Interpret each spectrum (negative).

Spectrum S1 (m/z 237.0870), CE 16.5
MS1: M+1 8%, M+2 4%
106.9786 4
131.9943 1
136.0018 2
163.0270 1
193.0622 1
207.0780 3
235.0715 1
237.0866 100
Best ion formula, uncertain: C11H13N2O4-. A better scan would help confirm this. Retention time: 433 s.

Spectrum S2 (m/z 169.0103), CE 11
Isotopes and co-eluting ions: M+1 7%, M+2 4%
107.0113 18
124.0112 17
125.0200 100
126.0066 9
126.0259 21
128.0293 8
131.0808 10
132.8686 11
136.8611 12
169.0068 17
Losses from the precursor: CO2 to 125.0200. Retention time: 434 s.

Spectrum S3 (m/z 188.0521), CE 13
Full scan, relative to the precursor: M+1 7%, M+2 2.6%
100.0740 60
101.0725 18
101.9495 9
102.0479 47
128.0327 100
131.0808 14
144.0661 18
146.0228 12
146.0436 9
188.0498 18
Unassigned. Retention time: 434 s.

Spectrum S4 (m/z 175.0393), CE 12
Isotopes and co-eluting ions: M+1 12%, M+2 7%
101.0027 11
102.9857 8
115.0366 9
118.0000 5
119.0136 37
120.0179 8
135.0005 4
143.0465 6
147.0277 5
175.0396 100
Best ion formula, uncertain: C10H7O3-. A better scan would help confirm this. Retention time: 448 s.

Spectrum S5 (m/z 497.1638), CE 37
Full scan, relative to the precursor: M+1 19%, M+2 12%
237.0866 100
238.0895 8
Ranked ion formulas (unconfirmed): C24H25N4O8-, score 0.14. Retention time: 452 s.

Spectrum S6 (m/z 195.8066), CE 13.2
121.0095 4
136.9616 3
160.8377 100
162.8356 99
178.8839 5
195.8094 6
Reads as inorganic or metal-containing ion. Estimated probability 0.80. Retention time: 464 s.

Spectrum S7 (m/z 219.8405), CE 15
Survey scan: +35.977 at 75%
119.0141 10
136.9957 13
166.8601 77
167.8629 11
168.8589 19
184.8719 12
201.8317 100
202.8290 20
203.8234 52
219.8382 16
Reads as inorganic or metal-containing ion. Estimated probability 0.80. Retention time: 466 s.

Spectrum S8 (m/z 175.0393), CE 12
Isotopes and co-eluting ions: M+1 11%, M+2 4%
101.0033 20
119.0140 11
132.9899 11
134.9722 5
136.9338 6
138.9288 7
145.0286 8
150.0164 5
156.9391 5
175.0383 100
The ion is C10H7O3-. A better scan would help confirm this. Retention time: 469 s.

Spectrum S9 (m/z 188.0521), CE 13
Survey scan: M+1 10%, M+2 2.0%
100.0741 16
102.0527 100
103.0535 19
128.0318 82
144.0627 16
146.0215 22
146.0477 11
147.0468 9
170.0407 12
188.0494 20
Losses from the precursor: H2O to 170.0407, CO2 to 144.0627, C2H4O2 to 128.0318, C3H2O3 to 102.0527. Retention time: 472 s.

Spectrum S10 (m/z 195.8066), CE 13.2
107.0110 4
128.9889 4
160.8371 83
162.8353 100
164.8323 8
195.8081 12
Reads as inorganic or metal-containing ion. Estimated probability 0.80. Retention time: 475 s.

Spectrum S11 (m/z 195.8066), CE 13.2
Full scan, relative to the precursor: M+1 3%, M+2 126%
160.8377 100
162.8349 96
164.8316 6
Reads as inorganic or metal-containing ion. Estimated probability 0.80. Retention time: 486 s.

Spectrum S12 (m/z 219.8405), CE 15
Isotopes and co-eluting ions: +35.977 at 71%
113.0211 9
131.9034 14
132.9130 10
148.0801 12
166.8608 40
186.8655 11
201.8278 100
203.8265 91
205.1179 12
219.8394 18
Reads as inorganic or metal-containing ion. Estimated probability 0.80. Retention time: 491 s.

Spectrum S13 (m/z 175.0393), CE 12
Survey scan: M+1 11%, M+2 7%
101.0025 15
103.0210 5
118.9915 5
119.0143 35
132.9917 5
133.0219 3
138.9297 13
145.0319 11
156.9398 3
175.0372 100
Best ion formula, uncertain: C10H7O3-. A better scan would help confirm this. Retention time: 493 s.

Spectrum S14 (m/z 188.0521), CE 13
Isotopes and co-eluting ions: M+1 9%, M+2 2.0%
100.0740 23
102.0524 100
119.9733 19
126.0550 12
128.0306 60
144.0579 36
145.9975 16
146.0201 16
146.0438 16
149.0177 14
Losses from the precursor: C2H4O2 to 128.0306, C3H2O3 to 102.0524. Retention time: 503 s.

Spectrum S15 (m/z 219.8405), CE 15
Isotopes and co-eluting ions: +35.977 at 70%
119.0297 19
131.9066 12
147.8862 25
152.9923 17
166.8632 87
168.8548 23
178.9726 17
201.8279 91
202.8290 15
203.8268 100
Reads as inorganic or metal-containing ion. Estimated probability 0.80. Retention time: 504 s.

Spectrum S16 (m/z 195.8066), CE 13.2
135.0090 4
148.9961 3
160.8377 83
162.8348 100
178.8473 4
Reads as inorganic or metal-containing ion. Estimated probability 0.80. Retention time: 508 s.

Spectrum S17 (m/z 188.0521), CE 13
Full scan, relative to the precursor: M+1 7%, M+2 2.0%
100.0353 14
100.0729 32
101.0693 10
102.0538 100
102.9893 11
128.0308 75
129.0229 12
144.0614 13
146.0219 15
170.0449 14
Losses from the precursor: CO2 to 144.0614, C2H4O2 to 128.0308. Retention time: 513 s.

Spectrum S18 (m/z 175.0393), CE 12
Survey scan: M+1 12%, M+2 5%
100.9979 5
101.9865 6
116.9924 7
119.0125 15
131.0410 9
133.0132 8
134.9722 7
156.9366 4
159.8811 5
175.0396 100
Best ion formula, uncertain: C10H7O3-. A better scan would help confirm this. Retention time: 514 s.

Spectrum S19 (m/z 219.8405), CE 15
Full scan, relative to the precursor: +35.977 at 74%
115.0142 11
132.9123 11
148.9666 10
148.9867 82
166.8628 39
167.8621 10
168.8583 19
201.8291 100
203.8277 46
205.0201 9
Reads as inorganic or metal-containing ion. Estimated probability 0.80. Retention time: 514 s.

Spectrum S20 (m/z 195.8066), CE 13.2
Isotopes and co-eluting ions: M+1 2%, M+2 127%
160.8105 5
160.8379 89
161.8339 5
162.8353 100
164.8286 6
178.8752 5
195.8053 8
Reads as inorganic or metal-containing ion. Estimated probability 0.80. Retention time: 519 s.

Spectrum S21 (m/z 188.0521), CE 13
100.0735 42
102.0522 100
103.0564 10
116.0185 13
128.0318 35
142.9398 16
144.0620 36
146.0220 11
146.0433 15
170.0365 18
Losses from the precursor: CO2 to 144.0620, C2H4O2 to 128.0318, C3H2O3 to 102.0522. Retention time: 524 s.

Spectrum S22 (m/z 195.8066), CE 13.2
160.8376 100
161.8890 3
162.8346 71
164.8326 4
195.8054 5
Reads as inorganic or metal-containing ion. Estimated probability 0.80. Retention time: 529 s.

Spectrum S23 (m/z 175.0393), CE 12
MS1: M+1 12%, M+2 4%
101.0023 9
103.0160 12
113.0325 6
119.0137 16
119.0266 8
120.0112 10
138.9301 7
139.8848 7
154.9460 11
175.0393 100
Best ion formula, uncertain: C10H7O3-. A better scan would help confirm this. Retention time: 534 s.

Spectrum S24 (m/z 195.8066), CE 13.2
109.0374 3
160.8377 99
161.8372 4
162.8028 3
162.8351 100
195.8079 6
Reads as inorganic or metal-containing ion. Estimated probability 0.80. Retention time: 537 s.

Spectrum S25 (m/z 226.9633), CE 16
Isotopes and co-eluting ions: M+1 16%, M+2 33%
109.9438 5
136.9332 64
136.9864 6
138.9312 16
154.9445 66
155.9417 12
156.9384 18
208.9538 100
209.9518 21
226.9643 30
Reads as inorganic or metal-containing ion. Estimated probability 0.80. Retention time: 538 s.

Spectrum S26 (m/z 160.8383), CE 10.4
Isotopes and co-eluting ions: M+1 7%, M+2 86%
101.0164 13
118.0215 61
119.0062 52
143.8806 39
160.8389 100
Reads as inorganic or metal-containing ion. A better scan would help confirm this. Estimated probability 0.78. Retention time: 546 s.

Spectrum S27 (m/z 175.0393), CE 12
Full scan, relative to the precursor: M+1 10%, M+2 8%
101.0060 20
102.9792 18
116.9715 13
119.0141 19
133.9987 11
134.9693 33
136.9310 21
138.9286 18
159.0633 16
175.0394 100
Best ion formula, uncertain: C10H7O3-. A better scan would help confirm this. Some main peaks are unassigned, so the spectrum may be mixed. Retention time: 546 s.

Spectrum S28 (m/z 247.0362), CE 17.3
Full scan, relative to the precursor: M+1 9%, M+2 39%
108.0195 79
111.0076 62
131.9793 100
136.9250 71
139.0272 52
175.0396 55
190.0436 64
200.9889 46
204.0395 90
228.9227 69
Fragments with one fitting formula: 111.0076 C5H3O3-. Retention time: 549 s.

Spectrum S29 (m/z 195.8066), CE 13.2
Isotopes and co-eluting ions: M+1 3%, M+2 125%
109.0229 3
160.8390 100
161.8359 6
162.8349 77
Reads as inorganic or metal-containing ion. Estimated probability 0.80. Retention time: 549 s.

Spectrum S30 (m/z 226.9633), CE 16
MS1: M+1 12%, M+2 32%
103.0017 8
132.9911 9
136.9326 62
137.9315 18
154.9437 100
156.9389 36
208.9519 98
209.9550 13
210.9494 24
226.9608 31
Reads as inorganic or metal-containing ion. Estimated probability 0.80. Retention time: 551 s.

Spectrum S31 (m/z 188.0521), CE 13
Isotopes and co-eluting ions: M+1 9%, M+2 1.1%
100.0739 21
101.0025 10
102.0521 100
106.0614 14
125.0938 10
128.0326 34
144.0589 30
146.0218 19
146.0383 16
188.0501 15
Losses from the precursor: C3H2O3 to 102.0521. Retention time: 553 s.

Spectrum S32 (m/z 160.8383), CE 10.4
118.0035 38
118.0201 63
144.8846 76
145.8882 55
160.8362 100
Reads as inorganic or metal-containing ion. A better scan would help confirm this. Estimated probability 0.65. Retention time: 556 s.

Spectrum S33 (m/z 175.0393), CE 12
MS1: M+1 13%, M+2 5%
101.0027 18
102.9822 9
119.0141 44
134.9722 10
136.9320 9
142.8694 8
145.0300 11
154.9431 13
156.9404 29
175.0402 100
Losses from the precursor: CH2O to 145.0300. Retention time: 556 s.

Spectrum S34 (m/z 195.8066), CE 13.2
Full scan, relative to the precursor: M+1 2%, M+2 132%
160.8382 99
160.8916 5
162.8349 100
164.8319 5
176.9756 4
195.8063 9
Reads as inorganic or metal-containing ion. Estimated probability 0.80. Retention time: 560 s.

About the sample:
Source: Homo sapiens
Mass spectrometer: Agilent 6550 QTOF
Study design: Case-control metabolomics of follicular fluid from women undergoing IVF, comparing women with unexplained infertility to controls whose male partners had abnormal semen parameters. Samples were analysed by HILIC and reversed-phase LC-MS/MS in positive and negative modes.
Preparation in this study: Chloroform-methanol (2:1) extraction split into aqueous and organic fractions, reconstituted in methanol-water with reserpine internal standard; HILIC and RPLC on Agilent 6550 Q-TOF, positive and negative ionization.
Sample metadata: material: follicular fluid; method: HILIC negative mode; sample source: Follicular fluid; fertility status: Control
Title: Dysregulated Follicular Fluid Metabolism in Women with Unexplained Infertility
